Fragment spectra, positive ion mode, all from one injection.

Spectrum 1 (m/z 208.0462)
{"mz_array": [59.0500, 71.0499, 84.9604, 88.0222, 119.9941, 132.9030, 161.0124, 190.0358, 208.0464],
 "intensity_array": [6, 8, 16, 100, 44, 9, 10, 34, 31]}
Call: Ion C7H14NO2S2+, likely [M+H]+ of C7H13NO2S2; structure open. RT = 188 s.
Peak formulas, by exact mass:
m/z 59.0500 C3H7O+
m/z 71.0499 C4H7O+
m/z 88.0222 C3H6NS+
m/z 119.9941 C3H6NS2+ (loss of C4H8O2)
m/z 190.0358 C7H12NOS2+ (loss of H2O)
m/z 208.0464 precursor
Ranked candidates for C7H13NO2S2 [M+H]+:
0.07 CC(CSC(=S)N(C)C)C(=O)O (in silico)
0.03 2-(dimethylcarbamothioylsulfanyl)butanoic acid, CCC(SC(=S)N(C)C)C(=O)O
0.90 not listed

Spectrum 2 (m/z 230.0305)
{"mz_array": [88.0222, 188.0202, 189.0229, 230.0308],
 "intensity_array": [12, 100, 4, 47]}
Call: Tentative composition C9H12NO2S2+. RT = 189 s.
Peak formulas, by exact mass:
m/z 88.0222 C3H6NS+
m/z 188.0202 C7H10NOS2+ (loss of C2H2O)
m/z 230.0308 precursor

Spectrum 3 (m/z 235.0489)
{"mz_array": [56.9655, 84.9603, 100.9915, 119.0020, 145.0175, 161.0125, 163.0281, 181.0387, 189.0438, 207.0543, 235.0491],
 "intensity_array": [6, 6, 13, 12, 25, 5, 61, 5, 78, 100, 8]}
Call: Reads as metal adduct ion. RT = 189 s

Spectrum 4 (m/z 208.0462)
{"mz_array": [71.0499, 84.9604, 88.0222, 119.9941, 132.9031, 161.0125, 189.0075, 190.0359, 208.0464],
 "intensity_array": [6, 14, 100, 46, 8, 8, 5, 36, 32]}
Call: Ion C7H14NO2S2+, likely [M+H]+ of C7H13NO2S2; structure open. RT = 189 s.
Peak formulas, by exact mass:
m/z 71.0499 C4H7O+
m/z 88.0222 C3H6NS+
m/z 119.9941 C3H6NS2+ (loss of C4H8O2)
m/z 190.0359 C7H12NOS2+ (loss of H2O)
m/z 208.0464 precursor
Ranked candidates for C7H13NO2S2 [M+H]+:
0.07 CC(CSC(=S)N(C)C)C(=O)O (in silico)
0.03 2-(dimethylcarbamothioylsulfanyl)butanoic acid, CCC(SC(=S)N(C)C)C(=O)O
0.90 not listed

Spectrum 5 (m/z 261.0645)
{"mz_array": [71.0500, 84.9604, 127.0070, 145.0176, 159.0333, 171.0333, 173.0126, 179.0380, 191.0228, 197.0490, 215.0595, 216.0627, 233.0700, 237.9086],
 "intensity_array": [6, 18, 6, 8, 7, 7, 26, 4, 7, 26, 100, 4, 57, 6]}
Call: Reads as metal adduct ion. RT = 189 s

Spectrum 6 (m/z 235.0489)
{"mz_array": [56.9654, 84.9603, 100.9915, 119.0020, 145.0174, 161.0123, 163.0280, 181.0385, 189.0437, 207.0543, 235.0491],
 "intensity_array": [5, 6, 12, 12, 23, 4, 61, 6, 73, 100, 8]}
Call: Reads as metal adduct ion. RT = 190 s

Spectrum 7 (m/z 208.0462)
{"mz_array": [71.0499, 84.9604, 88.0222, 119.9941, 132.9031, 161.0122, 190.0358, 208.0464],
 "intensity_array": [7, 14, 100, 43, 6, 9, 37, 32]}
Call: Ion C7H14NO2S2+, likely [M+H]+ of C7H13NO2S2; structure open. RT = 190 s.
Peak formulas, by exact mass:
m/z 71.0499 C4H7O+
m/z 88.0222 C3H6NS+
m/z 119.9941 C3H6NS2+ (loss of C4H8O2)
m/z 190.0358 C7H12NOS2+ (loss of H2O)
m/z 208.0464 precursor
Ranked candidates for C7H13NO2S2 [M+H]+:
0.07 CC(CSC(=S)N(C)C)C(=O)O (in silico)
0.03 2-(dimethylcarbamothioylsulfanyl)butanoic acid, CCC(SC(=S)N(C)C)C(=O)O
0.90 not listed

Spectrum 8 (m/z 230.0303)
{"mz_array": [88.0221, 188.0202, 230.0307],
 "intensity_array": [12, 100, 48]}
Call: Tentative composition C9H12NO2S2+. RT = 190 s.
Peak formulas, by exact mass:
m/z 88.0221 C3H6NS+
m/z 188.0202 C7H10NOS2+ (loss of C2H2O)
m/z 230.0307 precursor

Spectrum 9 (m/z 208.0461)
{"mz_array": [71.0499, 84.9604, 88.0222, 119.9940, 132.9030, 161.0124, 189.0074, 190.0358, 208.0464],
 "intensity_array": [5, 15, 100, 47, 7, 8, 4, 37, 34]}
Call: Ion C7H14NO2S2+, likely [M+H]+ of C7H13NO2S2; structure open. RT = 191 s.
Peak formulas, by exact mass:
m/z 71.0499 C4H7O+
m/z 88.0222 C3H6NS+
m/z 119.9940 C3H6NS2+ (loss of C4H8O2)
m/z 190.0358 C7H12NOS2+ (loss of H2O)
m/z 208.0464 precursor
Ranked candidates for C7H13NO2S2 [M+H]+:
0.07 CC(CSC(=S)N(C)C)C(=O)O (in silico)
0.03 2-(dimethylcarbamothioylsulfanyl)butanoic acid, CCC(SC(=S)N(C)C)C(=O)O
0.90 not listed

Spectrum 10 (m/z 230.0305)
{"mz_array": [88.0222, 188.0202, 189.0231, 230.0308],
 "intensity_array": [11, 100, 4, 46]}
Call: Tentative composition C9H12NO2S2+. RT = 191 s.
Peak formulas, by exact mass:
m/z 88.0222 C3H6NS+
m/z 188.0202 C7H10NOS2+ (loss of C2H2O)
m/z 230.0308 precursor

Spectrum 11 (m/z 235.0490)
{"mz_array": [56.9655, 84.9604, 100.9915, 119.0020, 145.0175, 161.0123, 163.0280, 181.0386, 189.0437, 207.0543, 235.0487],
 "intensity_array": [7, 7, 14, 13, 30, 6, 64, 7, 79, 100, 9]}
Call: Reads as metal adduct ion. RT = 191 s

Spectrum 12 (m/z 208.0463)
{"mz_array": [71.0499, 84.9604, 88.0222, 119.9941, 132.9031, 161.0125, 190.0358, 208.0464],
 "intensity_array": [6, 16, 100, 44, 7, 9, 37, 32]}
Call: Ion C7H14NO2S2+, likely [M+H]+ of C7H13NO2S2; structure open. RT = 191 s.
Peak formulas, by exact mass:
m/z 71.0499 C4H7O+
m/z 88.0222 C3H6NS+
m/z 119.9941 C3H6NS2+ (loss of C4H8O2)
m/z 190.0358 C7H12NOS2+ (loss of H2O)
m/z 208.0464 precursor
Ranked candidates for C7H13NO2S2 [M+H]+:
0.07 CC(CSC(=S)N(C)C)C(=O)O (in silico)
0.03 2-(dimethylcarbamothioylsulfanyl)butanoic acid, CCC(SC(=S)N(C)C)C(=O)O
0.90 not listed

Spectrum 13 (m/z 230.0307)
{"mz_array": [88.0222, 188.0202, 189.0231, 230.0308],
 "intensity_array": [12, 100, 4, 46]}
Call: Tentative composition C9H12NO2S2+. RT = 192 s.
Peak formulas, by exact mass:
m/z 88.0222 C3H6NS+
m/z 188.0202 C7H10NOS2+ (loss of C2H2O)
m/z 230.0308 precursor

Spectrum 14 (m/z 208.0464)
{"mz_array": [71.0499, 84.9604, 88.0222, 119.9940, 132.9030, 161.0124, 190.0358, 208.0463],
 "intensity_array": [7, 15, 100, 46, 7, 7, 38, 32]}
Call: Ion C7H14NO2S2+, likely [M+H]+ of C7H13NO2S2; structure open. RT = 192 s.
Peak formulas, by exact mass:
m/z 71.0499 C4H7O+
m/z 88.0222 C3H6NS+
m/z 119.9940 C3H6NS2+ (loss of C4H8O2)
m/z 190.0358 C7H12NOS2+ (loss of H2O)
m/z 208.0463 precursor
Ranked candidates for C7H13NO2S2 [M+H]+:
0.07 CC(CSC(=S)N(C)C)C(=O)O (in silico)
0.03 2-(dimethylcarbamothioylsulfanyl)butanoic acid, CCC(SC(=S)N(C)C)C(=O)O
0.90 not listed

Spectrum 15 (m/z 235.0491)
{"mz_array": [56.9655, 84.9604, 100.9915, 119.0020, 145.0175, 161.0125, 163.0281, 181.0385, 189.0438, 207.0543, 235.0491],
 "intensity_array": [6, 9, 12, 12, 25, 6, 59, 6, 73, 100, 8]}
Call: Reads as metal adduct ion. RT = 192 s

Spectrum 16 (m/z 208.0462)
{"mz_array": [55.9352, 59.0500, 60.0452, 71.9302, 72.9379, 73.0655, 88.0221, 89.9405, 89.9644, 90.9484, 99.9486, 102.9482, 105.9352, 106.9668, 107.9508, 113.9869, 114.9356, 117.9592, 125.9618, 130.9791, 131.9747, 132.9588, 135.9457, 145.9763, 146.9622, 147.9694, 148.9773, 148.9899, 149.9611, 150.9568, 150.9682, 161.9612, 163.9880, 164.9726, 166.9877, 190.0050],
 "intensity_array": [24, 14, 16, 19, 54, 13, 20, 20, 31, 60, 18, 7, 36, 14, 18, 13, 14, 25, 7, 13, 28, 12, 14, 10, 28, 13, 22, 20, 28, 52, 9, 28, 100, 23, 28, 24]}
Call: Tentative composition C7H14NO2S2+. This scan alone may not settle the call. Some main peaks are unassigned, so the spectrum may be mixed. RT = 193 s

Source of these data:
Source given for the study: environmental samples
Method: hydroxyl derivatization
Data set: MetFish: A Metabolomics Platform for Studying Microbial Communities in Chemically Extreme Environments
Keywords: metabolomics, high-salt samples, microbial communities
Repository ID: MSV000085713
